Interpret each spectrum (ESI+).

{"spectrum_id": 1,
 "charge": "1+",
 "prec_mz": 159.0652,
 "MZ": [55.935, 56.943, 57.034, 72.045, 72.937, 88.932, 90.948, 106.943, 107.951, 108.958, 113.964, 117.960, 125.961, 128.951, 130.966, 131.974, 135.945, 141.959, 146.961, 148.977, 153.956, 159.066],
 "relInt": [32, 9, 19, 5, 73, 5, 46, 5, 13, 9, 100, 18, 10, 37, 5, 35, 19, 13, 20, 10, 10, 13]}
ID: Tentative composition C7H11O4+. The call may need more than this one scan. Some main peaks are unassigned, so the spectrum may be mixed. Observed at 97 s.

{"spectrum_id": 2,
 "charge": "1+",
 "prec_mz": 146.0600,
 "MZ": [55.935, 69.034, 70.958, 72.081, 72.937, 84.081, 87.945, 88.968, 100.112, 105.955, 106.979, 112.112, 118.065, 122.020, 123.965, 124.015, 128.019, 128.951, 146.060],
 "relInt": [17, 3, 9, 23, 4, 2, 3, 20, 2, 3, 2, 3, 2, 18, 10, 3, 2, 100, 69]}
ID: Ion formula C9H8NO+; adduct and structure open. This scan alone may not settle the call. Some main peaks are unassigned, so the spectrum may be mixed. Observed at 100 s.

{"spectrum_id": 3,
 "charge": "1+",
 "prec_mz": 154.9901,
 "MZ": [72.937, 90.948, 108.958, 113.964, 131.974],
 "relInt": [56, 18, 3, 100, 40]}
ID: Likely inorganic or metal-containing ion. Observed at 100 s.

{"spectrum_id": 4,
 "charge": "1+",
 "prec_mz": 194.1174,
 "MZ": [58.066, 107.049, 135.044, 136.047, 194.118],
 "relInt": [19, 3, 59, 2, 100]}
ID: [M]+ of C11H16NO2; a weak lead is (4-carboxyphenyl)methyl-trimethylazanium, C[N+](C)(C)Cc1ccc(C(=O)O)cc1 or something close to it. Observed at 100 s.
Structure candidates for C11H16NO2 [M]+, most likely first: (4-carboxyphenyl)methyl-trimethylazanium, C[N+](C)(C)Cc1ccc(C(=O)O)cc1 0.48 | (3-carboxyphenyl)methyl-trimethylazanium, C[N+](C)(C)Cc1cccc(C(=O)O)c1 0.06 | none of these 0.46
Fragment ions: 194.118 precursor | 135.044 C8H7O2+ loss of C3H9N | 107.049 C7H7O+ loss of C4H9NO | 58.066 C3H8N+ loss of C8H8O2

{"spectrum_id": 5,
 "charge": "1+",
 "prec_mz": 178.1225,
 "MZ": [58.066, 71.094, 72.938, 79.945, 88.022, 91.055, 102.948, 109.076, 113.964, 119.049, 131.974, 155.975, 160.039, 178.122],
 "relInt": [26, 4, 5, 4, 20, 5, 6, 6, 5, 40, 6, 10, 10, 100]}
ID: Ion C11H16NO+, likely [M+H]+ of C11H15NO; structure open. This scan alone may not settle the call. Observed at 108 s.
Fragment ions: 178.122 precursor | 119.049 C8H7O+ loss of C3H9N | 91.055 C7H7+ loss of C4H9NO | 58.066 C3H8N+ loss of C8H8O

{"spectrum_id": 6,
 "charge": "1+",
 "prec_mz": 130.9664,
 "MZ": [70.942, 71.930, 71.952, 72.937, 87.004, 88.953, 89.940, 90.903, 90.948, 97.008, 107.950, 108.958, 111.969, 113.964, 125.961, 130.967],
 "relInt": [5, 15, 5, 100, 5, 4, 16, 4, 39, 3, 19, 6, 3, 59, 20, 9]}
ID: Likely inorganic or metal-containing ion. Observed at 112 s.

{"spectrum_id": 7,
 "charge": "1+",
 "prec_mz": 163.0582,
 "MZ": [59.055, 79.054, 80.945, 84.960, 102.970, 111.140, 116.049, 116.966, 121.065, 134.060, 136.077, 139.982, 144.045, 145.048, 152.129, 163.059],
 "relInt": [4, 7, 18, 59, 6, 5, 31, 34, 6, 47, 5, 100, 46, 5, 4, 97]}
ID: Ion formula C9H8NO2+; adduct and structure open. The selected precursor is its M+1 isotope peak. Observed at 112 s.

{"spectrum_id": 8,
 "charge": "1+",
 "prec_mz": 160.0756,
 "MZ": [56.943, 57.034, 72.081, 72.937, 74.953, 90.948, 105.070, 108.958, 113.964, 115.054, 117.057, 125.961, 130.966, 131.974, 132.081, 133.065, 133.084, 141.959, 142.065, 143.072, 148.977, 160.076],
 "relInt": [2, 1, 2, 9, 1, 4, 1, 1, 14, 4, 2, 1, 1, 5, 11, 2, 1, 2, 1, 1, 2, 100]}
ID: Ion formula C10H10NO+; adduct and structure open. Observed at 114 s.

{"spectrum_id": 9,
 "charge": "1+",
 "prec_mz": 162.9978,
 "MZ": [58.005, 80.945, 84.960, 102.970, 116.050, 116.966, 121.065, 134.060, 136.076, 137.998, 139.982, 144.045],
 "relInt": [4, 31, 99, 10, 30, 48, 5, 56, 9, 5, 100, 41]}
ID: Likely inorganic or metal-containing ion. Observed at 115 s.

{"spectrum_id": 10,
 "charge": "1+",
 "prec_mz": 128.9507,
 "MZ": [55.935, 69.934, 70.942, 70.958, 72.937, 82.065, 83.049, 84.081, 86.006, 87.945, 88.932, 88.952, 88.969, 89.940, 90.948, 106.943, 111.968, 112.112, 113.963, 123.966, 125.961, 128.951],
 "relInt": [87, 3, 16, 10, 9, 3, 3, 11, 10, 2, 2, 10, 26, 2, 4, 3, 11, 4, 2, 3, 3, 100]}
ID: Likely inorganic or metal-containing ion. Observed at 118 s.

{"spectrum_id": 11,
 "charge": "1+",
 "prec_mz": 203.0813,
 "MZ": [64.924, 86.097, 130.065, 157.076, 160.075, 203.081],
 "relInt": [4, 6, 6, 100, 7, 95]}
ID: Ion C11H11N2O2+, likely [M+H]+ of C11H10N2O2; structure open. This scan alone may not settle the call. Observed at 120 s.
Fragment ions: 203.081 precursor | 160.075 C10H10NO+ loss of HNCO | 157.076 C10H9N2+ loss of CH2O2 | 130.065 C9H8N+ loss of C2H3NO2

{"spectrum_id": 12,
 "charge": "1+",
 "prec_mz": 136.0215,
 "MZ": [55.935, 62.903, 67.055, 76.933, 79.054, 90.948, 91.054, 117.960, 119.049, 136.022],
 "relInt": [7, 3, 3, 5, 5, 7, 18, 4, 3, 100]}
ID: Likely inorganic or metal-containing ion. Observed at 121 s.

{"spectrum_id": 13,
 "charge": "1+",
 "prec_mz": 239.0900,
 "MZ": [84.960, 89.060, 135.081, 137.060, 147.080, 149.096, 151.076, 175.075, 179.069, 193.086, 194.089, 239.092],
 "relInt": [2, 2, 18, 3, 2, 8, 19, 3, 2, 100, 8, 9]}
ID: Ion C12H15O5+, likely [M+H]+ of C12H14O5; structure open. Observed at 121 s.
Fragment ions: 239.092 precursor | 193.086 C11H13O3+ loss of CH2O2 | 151.076 C9H11O2+ loss of C3H4O3 | 149.096 C10H13O+ loss of C2H2O4 | 135.081 C9H11O+ loss of C3H4O4

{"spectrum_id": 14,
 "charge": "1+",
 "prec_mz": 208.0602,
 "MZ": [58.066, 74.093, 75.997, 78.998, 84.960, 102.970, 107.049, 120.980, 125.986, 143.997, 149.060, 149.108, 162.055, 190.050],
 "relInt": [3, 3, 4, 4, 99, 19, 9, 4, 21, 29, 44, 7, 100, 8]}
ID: Probably not a sample metabolite as such: calcium adduct ion, CaC4H14N3O4+. Observed at 122 s.

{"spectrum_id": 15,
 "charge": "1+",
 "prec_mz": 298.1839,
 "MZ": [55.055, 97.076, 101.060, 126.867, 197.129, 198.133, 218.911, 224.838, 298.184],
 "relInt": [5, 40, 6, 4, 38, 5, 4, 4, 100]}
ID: By mass alone: 101.060 C5H9O2+, 97.076 C5H9N2+, 55.055 C4H7+. Observed at 123 s.

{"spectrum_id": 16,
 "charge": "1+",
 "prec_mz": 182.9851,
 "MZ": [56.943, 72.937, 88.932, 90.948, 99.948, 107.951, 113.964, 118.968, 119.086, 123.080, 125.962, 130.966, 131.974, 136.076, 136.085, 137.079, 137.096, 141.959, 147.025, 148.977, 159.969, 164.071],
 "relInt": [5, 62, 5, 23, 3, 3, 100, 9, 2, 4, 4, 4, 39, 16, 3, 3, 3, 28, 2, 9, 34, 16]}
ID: Likely inorganic or metal-containing ion. Observed at 126 s.

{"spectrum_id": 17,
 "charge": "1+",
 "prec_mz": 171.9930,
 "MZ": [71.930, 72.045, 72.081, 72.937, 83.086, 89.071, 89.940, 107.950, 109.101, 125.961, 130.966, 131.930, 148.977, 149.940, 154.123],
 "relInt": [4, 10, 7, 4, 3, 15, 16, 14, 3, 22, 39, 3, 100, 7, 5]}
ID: Likely inorganic or metal-containing ion. Observed at 127 s.

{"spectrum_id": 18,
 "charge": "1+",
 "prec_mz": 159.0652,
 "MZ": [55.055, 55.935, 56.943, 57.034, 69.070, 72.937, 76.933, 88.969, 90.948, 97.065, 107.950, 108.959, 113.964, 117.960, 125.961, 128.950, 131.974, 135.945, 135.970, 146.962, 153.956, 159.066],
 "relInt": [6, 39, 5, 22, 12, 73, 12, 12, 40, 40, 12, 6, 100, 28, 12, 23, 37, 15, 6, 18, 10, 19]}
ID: Tentative composition C7H11O4+. The call may need more than this one scan. Some main peaks are unassigned, so the spectrum may be mixed. Observed at 127 s.

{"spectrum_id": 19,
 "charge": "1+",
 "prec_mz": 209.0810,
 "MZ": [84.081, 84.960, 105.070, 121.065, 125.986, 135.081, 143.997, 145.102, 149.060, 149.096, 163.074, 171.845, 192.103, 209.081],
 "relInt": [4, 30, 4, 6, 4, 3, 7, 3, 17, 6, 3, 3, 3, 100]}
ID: Losses from the precursor: C2H4O2 to 149.060, C2H2O3 to 135.081. By mass alone: 149.096 C10H13O+, 135.081 C9H11O+, 121.065 C8H9O+, 105.070 C8H9+. Observed at 127 s.

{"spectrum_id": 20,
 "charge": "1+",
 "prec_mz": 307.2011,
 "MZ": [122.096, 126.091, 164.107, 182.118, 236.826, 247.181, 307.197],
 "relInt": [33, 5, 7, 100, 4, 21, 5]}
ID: Tentative composition C17H27N2O3+. Observed at 128 s.
Fragment ions: 247.181 C15H23N2O+ loss of C2H4O2 | 182.118 C10H16NO2+ loss of C7H11NO | 164.107 C10H14NO+ loss of C7H13NO2 | 126.091 C7H12NO+ loss of C10H15NO2 | 122.096 C8H12N+ loss of C9H15NO3

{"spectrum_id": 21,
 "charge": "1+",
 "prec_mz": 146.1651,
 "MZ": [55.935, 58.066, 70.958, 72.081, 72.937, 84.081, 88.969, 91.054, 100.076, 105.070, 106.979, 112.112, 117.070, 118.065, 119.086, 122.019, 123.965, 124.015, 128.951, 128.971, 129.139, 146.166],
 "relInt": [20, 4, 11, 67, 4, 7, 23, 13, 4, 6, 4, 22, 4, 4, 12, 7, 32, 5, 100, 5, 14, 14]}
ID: Ion formula C7H20N3+; adduct and structure open. Some main peaks are unassigned, so the spectrum may be mixed. Observed at 128 s.

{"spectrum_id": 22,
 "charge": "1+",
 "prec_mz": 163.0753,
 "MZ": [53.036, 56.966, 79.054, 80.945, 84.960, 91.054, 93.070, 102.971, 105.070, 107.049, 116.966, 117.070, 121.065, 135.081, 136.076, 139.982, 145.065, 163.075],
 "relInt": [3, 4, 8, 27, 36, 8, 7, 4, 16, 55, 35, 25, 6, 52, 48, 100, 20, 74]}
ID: Ion formula C10H11O2+; adduct and structure open. Observed at 129 s.

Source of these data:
Organism: Rattus norvegicus
Instrument: Q Exactive
Preparation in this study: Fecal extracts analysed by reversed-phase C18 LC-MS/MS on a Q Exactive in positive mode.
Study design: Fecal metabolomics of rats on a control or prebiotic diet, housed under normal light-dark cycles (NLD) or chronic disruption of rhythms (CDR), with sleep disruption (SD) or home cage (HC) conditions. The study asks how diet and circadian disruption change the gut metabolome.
Run details: material: feces; treatment: control diet; setting: chronic disruption of rhythms
Data set: ONR Primary - Rat - fecal
Repository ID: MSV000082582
